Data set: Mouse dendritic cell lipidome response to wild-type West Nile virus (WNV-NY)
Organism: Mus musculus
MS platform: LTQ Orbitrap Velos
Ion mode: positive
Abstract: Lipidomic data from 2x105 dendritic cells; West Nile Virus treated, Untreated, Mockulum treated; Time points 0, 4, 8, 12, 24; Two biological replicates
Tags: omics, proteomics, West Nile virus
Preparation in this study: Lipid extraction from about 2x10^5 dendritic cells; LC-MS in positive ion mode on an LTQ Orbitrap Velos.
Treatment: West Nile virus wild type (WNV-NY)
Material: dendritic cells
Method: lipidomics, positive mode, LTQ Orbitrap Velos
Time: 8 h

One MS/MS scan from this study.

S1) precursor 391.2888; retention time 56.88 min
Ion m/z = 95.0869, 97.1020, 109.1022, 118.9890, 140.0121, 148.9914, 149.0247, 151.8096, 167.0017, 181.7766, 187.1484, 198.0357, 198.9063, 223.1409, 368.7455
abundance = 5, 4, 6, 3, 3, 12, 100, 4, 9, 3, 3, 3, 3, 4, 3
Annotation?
By mass alone: 109.1022 C8H13+, 95.0869 C7H11+. Formula candidates: C21H43O4S+ (score 0.33, explains 47%).
